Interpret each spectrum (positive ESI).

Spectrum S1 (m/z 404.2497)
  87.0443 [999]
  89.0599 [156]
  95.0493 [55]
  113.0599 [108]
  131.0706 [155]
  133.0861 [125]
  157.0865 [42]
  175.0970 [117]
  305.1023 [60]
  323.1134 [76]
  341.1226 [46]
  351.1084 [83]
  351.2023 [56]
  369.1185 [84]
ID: By mass alone: 133.0861 C6H13O3+, 131.0706 C6H11O3+, 113.0599 C6H9O2+, 95.0493 C6H7O+, 89.0599 C4H9O2+, 87.0443 C4H7O2+. No formula scored well. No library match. tR 3.4 min.

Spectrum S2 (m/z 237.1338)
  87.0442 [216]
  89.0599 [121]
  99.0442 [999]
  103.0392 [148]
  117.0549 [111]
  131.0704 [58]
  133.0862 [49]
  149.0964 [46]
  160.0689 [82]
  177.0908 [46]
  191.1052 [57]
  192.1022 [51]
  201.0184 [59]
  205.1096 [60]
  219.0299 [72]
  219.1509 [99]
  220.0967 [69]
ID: By mass alone: 131.0704 C6H11O3+, 117.0549 C5H9O3+, 103.0392 C4H7O3+, 89.0599 C4H9O2+, 87.0442 C4H7O2+. No formula scored well. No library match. tR 3.4 min.

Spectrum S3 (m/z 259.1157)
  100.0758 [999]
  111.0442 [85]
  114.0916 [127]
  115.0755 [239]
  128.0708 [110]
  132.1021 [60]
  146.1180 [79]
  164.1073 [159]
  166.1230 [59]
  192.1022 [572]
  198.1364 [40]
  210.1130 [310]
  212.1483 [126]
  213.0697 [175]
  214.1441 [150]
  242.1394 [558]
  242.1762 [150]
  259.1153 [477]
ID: By mass alone: 166.1230 C10H16NO+, 164.1073 C10H14NO+, 128.0708 C6H10NO2+, 115.0755 C6H11O2+, 114.0916 C6H12NO+, 100.0758 C5H10NO+. No formula scored well. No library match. tR 3.4 min.

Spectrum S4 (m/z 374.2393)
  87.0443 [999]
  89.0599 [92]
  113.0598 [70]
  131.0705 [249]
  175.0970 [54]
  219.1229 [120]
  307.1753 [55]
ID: By mass alone: 131.0705 C6H11O3+, 113.0598 C6H9O2+, 89.0599 C4H9O2+, 87.0443 C4H7O2+. No formula scored well. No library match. tR 3.4 min.

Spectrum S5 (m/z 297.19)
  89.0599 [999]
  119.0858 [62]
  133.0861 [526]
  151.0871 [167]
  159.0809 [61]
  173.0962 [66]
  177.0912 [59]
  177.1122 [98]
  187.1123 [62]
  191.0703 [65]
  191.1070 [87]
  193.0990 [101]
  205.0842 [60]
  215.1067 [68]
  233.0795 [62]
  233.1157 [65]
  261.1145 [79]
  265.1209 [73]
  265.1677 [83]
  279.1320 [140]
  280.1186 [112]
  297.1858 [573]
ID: By mass alone: 133.0861 C6H13O3+, 119.0858 C9H11+, 89.0599 C4H9O2+. No formula scored well. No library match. tR 3.4 min.

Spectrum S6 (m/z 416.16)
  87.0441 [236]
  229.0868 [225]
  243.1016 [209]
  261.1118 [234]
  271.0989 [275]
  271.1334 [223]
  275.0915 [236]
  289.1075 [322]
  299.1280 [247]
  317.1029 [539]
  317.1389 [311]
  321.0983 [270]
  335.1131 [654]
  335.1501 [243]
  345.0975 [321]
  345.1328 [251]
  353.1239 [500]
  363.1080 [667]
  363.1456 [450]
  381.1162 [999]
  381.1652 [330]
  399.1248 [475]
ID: By mass alone: 87.0441 C4H7O2+. No formula scored well. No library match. tR 3.4 min.

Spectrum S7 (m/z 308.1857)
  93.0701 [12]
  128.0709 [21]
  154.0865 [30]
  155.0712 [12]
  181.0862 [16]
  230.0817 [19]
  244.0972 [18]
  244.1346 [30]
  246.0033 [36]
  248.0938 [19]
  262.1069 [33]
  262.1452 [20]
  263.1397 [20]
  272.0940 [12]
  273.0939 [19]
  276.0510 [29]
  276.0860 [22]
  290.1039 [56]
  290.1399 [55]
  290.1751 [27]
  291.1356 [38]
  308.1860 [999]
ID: By mass alone: 154.0865 C8H12NO2+, 128.0709 C6H10NO2+, 93.0701 C7H9+. No formula scored well. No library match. tR 3.5 min.

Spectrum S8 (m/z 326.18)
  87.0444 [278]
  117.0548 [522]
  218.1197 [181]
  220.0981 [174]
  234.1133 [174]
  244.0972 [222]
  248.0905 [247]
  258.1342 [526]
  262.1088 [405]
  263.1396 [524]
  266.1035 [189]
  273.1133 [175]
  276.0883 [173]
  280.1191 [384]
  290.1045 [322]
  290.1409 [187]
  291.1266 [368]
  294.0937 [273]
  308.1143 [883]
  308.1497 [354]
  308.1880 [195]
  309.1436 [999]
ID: By mass alone: 117.0548 C5H9O3+, 87.0444 C4H7O2+. No formula scored well. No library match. tR 3.5 min.

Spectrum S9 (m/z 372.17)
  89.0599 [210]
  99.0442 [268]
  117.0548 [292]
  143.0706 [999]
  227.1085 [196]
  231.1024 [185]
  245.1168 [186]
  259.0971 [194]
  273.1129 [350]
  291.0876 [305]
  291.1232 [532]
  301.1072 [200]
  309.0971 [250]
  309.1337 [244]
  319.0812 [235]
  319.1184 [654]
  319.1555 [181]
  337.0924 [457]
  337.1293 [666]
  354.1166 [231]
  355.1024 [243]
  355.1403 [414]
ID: Likely metal adduct ion. A better scan would help confirm this. (p = 0.75). tR 3.5 min.

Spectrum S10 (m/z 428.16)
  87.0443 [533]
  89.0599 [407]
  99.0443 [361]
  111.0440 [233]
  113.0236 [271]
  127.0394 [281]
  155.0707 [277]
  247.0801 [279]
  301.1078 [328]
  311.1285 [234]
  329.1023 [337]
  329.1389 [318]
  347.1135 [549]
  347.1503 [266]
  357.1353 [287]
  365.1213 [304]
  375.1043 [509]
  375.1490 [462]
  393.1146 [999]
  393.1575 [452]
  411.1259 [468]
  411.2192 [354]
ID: Likely metal adduct ion. A better scan would help confirm this. (p = 0.73). tR 3.5 min.

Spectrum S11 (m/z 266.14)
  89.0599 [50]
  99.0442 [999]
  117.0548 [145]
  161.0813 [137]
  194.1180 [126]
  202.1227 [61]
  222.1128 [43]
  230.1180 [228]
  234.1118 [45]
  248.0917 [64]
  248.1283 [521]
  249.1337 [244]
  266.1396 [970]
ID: By mass alone: 161.0813 C7H13O4+, 117.0548 C5H9O3+, 99.0442 C5H7O2+. No formula scored well. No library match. tR 3.5 min.

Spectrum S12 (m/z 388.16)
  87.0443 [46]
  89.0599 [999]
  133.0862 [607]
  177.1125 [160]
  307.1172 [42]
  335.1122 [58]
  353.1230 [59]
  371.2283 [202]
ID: By mass alone: 133.0862 C6H13O3+, 89.0599 C4H9O2+. No formula scored well. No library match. tR 3.5 min.

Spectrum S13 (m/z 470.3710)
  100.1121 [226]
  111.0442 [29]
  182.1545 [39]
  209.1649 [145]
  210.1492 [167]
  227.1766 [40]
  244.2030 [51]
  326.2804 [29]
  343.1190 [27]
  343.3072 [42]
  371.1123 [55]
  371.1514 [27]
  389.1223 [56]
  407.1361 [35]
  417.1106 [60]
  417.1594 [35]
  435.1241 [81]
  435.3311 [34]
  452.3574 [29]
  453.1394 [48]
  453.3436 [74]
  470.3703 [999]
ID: By mass alone: 111.0442 C6H7O2+, 100.1121 C6H14N+. No formula scored well. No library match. tR 3.5 min.

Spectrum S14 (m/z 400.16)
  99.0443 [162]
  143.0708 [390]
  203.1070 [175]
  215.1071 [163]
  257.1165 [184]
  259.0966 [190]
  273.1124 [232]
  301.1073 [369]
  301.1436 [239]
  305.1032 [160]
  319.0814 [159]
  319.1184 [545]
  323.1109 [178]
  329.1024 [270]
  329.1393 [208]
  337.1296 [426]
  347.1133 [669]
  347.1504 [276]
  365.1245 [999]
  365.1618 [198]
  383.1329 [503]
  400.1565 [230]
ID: By mass alone: 143.0708 C7H11O3+, 99.0443 C5H7O2+. No formula scored well. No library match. tR 3.5 min.

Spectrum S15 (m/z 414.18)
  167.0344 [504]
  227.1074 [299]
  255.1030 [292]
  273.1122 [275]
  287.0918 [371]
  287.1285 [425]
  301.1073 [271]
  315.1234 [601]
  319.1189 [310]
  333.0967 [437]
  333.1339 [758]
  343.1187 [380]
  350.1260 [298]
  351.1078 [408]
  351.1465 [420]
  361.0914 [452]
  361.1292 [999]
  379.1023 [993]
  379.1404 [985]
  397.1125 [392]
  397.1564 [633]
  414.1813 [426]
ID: Likely metal adduct ion. (p = 0.75). tR 3.5 min.

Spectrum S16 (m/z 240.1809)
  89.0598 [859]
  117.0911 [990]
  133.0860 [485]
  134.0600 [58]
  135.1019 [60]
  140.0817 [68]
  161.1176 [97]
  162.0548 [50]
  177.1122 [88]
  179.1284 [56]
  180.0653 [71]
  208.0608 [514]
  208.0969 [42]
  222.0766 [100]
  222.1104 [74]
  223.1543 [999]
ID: By mass alone: 140.0817 C6H10N3O+, 135.1019 C6H15O3+. No formula scored well. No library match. tR 3.5 min.

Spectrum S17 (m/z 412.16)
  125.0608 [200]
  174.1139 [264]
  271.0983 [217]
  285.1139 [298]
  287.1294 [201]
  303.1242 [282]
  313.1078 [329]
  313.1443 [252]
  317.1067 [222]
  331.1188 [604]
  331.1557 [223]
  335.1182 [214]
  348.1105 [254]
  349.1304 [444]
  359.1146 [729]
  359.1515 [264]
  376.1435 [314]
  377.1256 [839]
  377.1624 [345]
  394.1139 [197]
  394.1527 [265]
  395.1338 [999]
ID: No formula scored well. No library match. tR 3.5 min.

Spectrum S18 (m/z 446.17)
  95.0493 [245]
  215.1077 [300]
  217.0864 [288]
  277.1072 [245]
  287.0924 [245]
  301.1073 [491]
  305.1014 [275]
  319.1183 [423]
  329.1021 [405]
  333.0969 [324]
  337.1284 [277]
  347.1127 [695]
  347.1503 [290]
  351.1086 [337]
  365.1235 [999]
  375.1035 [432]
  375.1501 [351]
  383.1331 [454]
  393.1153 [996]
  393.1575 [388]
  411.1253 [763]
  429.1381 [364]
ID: By mass alone: 95.0493 C6H7O+. No formula scored well. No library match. tR 3.5 min.

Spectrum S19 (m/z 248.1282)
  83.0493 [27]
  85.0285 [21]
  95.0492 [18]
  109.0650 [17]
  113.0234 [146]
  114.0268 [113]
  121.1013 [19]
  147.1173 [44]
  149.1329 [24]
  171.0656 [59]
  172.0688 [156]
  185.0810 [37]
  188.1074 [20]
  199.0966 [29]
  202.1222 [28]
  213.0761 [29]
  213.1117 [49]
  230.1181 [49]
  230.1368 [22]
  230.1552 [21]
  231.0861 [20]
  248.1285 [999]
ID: By mass alone: 149.1329 C11H17+, 147.1173 C11H15+, 121.1013 C9H13+, 113.0234 C5H5O3+, 109.0650 C7H9O+, 95.0492 C6H7O+, 85.0285 C4H5O2+, 83.0493 C5H7O+. No formula scored well. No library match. tR 3.5 min.

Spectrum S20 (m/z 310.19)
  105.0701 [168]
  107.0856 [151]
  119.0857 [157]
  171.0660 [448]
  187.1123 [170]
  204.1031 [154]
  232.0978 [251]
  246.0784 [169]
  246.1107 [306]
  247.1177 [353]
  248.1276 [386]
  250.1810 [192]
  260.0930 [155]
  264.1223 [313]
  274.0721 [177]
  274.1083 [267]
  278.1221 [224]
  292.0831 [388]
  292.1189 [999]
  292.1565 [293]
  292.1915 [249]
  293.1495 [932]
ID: By mass alone: 119.0857 C9H11+, 107.0856 C8H11+, 105.0701 C8H9+. No formula scored well. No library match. tR 3.5 min.

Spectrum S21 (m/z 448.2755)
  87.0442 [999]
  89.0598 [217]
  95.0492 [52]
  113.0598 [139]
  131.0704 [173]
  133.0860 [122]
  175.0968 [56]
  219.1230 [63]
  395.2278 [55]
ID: By mass alone: 133.0860 C6H13O3+, 131.0704 C6H11O3+, 113.0598 C6H9O2+, 95.0492 C6H7O+, 89.0598 C4H9O2+, 87.0442 C4H7O2+. No formula scored well. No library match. tR 3.6 min.

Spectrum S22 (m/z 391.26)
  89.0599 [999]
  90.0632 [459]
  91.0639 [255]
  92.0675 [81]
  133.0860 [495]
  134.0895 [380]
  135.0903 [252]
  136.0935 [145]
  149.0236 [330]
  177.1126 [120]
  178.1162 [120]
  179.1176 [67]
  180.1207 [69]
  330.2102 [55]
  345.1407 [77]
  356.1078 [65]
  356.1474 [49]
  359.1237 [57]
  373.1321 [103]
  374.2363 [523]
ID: By mass alone: 133.0860 C6H13O3+, 89.0599 C4H9O2+. No formula scored well. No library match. tR 3.6 min.

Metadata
Source given for the study: environmental samples
Instrument: Q Exactive
Extract: solid-phase extraction (PPL)
Setting: coral reef, Moorea
Material: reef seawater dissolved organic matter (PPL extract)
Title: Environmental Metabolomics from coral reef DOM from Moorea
